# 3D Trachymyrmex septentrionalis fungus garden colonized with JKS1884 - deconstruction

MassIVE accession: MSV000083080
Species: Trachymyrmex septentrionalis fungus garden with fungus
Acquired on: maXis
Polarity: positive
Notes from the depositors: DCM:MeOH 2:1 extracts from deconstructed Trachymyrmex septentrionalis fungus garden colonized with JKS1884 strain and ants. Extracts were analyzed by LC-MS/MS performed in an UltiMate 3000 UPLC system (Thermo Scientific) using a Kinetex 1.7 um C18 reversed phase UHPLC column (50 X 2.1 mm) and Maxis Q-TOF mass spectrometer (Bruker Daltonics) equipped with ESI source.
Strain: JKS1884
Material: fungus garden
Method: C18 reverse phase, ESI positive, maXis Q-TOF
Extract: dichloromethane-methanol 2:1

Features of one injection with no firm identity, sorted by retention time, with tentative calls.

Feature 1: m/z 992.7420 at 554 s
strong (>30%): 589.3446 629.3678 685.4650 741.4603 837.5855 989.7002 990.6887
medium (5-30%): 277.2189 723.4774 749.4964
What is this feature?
No annotation.

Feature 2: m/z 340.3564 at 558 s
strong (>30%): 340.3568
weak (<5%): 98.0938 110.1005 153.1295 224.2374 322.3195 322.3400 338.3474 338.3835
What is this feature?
The ion is C22H46NO+. A better scan would help confirm this.

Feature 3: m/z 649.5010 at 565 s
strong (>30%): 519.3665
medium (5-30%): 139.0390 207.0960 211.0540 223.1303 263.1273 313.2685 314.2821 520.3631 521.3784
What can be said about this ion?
Best ion formula, uncertain: C37H70NaO7+. A better scan would help confirm this. Confidence 0.76.
Peak formulas, by exact mass: 519.3665 = C29H52NaO6+ loss of C8H18O | 223.1303 = C11H20NaO3+ | 139.0390 = C7H7O3+

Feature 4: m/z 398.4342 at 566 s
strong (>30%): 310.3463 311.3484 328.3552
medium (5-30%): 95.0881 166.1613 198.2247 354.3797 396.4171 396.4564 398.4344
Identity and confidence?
Best ion formula, uncertain: C26H56NO+.

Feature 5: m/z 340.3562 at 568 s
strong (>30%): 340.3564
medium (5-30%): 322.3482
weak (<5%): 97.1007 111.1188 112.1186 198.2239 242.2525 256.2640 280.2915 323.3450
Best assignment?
Likely formula C22H45NO ([M+H]+, ion C22H46NO+). Confidence 0.87.
Peak formulas, by exact mass: 340.3564 = C22H46NO+ precursor | 322.3482 = C22H44N+ loss of H2O | 256.2640 = C16H34NO+ loss of C6H12 | 97.1007 = C7H13+
Candidates for C22H45NO [M+H]+, with the chance of each: 2-[[(Z)-icos-11-enyl]amino]ethanol, CCCCCCCCC=CCCCCCCCCCCNCCO (28%) | 3-(nonadec-1-enylamino)propan-1-ol, CCCCCCCCCCCCCCCCCC=CNCCCO (6%) | CCCCCCCCCCCCCCCCC1CCC(O)C(C)N1 (in silico) (3%) | other (63%)

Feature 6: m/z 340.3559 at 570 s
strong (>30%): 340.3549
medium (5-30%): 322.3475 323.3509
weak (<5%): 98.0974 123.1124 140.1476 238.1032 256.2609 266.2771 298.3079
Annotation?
Neutral losses: H2O to 322.3475. Formula candidates: C22H46NO+ 0.90. The first would be C22H45NO as [M+H]+. Under C22H46NO+: peaks explained: 322.3475 C22H44N+, 98.0974 C6H12N+.

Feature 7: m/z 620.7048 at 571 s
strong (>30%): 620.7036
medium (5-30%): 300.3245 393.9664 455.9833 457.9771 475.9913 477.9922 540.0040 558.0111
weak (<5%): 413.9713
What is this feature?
Likely inorganic or metal-containing ion. Confidence 0.80.

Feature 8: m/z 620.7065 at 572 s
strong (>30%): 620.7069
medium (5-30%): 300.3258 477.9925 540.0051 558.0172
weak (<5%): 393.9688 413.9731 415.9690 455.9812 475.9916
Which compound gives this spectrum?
Likely inorganic or metal-containing ion. Confidence 0.80.

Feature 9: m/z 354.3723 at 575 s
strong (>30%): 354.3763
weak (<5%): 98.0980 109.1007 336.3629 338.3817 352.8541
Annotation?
Best ion formula, uncertain: C23H48NO+.

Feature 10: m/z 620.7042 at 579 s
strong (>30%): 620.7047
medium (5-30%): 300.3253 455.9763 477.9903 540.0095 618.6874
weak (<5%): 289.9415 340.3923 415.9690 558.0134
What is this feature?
Likely inorganic or metal-containing ion. A better scan would help confirm this. Confidence 0.77.

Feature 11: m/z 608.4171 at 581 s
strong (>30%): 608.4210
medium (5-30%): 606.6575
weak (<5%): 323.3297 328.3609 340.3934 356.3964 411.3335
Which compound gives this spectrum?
Best ion formula, uncertain: C36H60NNaO3P+. Another ion of the same compound would help confirm this.

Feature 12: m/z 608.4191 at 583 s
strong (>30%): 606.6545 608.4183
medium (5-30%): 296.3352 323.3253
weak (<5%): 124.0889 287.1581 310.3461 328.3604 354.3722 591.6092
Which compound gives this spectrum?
Best ion formula, uncertain: C36H60NNaO3P+. Another ion of the same compound would help confirm this.

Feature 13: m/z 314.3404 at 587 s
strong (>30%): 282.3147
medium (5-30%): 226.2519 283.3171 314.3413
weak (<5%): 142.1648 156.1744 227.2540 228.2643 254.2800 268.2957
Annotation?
Neutral losses: CH4O to 282.3147. Formula candidates: C20H44NO+ 0.39.

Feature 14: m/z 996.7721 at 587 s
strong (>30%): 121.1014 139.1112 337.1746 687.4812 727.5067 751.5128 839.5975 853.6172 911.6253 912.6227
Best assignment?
Fragments with one fitting formula: 121.1014 C9H13+.

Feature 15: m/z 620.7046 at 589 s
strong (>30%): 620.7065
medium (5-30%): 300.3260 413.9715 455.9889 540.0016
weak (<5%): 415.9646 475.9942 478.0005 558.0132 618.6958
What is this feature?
Likely inorganic or metal-containing ion. A better scan would help confirm this. Confidence 0.78.

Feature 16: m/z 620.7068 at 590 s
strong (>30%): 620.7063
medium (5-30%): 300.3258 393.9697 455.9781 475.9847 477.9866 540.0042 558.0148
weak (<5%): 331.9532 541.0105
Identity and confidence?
Likely inorganic or metal-containing ion. A better scan would help confirm this. Confidence 0.77.

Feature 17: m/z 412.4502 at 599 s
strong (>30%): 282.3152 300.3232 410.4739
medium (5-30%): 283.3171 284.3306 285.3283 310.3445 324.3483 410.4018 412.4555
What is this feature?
Best ion formula, uncertain: C27H58NO+. A better scan would help confirm this.

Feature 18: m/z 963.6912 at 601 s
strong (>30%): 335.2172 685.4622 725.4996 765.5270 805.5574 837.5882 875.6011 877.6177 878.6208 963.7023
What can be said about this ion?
Unknown.

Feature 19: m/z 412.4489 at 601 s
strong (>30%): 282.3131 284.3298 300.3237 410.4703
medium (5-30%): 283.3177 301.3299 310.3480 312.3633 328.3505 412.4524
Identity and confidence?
Best ion formula, uncertain: C27H58NO+. A better scan would help confirm this.

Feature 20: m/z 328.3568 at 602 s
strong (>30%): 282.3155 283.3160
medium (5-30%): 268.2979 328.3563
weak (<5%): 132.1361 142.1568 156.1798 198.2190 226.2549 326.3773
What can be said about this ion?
Best ion formula, uncertain: C21H46NO+. The call may need more than this one scan. Confidence 0.63.
Peak formulas, by exact mass: 328.3563 = C21H46NO+ precursor | 282.3155 = C19H40N+ loss of C2H6O

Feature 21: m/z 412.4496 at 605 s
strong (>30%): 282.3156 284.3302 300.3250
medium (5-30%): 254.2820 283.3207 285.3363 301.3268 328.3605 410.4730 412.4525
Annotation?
Likely formula C27H58NO ([M]+, ion C27H58NO+). A better scan would help confirm this. Confidence 0.72.
Peak formulas, by exact mass: 412.4525 = C27H58NO+ precursor | 300.3250 = C19H42NO+ loss of C8H16 | 284.3302 = C19H42N+ loss of C8H16O | 282.3156 = C19H40N+ loss of C8H18O

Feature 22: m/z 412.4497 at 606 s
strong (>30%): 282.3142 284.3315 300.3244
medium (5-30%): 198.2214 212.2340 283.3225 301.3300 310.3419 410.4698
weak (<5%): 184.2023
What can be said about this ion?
Best ion formula, uncertain: C27H58NO+. A better scan would help confirm this.

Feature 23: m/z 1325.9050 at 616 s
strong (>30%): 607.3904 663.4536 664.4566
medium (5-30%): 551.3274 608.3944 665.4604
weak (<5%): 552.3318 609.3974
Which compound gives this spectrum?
Best ion formula, uncertain: C84H127O8P2+. Another ion of the same compound would help confirm this. Some main peaks are unassigned, so the spectrum may be mixed.

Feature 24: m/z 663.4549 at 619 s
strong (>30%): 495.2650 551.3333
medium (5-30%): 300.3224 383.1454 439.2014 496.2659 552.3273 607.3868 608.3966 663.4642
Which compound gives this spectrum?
Best ion formula, uncertain: C42H64O4P+. Another ion of the same compound would help confirm this.

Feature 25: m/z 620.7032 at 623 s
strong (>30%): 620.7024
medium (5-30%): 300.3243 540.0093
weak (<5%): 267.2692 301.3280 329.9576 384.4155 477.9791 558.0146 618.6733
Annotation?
Likely inorganic or metal-containing ion. A better scan would help confirm this. Confidence 0.58.

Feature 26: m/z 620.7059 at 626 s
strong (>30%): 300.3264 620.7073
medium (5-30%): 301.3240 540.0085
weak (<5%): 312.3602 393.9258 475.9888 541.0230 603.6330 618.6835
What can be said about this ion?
Likely inorganic or metal-containing ion. A better scan would help confirm this. Confidence 0.75.

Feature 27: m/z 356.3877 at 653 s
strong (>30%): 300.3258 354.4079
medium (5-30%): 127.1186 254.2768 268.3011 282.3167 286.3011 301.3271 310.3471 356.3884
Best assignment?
Neutral losses: C2H6O to 310.3471, C4H8 to 300.3258.

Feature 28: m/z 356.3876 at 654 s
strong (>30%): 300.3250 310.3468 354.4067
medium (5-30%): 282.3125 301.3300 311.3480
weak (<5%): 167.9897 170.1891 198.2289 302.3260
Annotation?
Neutral losses: C2H6O to 310.3468, C4H8 to 300.3250.

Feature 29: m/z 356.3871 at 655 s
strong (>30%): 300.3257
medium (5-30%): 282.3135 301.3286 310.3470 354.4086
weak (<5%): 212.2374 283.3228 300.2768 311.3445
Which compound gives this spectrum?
Neutral losses: C4H8 to 300.3257. Formula candidates: C23H50NO+ 0.37.

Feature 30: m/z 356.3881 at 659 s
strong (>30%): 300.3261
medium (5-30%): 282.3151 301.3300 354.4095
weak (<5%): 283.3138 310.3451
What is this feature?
Best ion formula, uncertain: C23H50NO+. Possibly formed in the source. Confidence 0.54.
Peak formulas, by exact mass: 300.3261 = C19H42NO+ loss of C4H8 | 282.3151 = C19H40N+ loss of C4H10O

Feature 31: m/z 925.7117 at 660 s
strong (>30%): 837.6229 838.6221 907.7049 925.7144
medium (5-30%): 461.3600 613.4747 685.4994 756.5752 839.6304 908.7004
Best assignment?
Best ion formula, uncertain: C55H98NaO9+. Confidence 0.61.
Peak formulas, by exact mass: 925.7144 = C55H98NaO9+ precursor | 907.7049 = C55H96NaO8+ loss of H2O | 837.6229 = C50H86NaO8+ loss of C5H12O | 685.4994 = C40H70NaO7+ | 461.3600 = C27H50NaO4+

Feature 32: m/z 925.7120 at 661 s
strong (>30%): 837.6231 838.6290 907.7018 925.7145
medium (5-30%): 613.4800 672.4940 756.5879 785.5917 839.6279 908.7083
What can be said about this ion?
Best ion formula, uncertain: C55H98NaO9+.
Peak formulas, by exact mass: 925.7145 = C55H98NaO9+ precursor | 908.7083 = C55H97NaO8+• | 907.7018 = C55H96NaO8+ loss of H2O | 838.6290 = C50H87NaO8+• | 837.6231 = C50H86NaO8+ loss of C5H12O | 613.4800 = C37H66NaO5+

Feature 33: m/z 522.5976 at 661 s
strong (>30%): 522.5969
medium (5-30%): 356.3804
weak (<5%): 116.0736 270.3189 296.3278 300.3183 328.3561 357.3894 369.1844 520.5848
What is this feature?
Best ion formula, uncertain: C36H76N+. A better scan would help confirm this.

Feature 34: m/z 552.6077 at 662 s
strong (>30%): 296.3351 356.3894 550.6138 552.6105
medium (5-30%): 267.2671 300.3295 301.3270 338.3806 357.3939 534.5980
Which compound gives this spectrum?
Best ion formula, uncertain: C37H78NO+. A better scan would help confirm this.
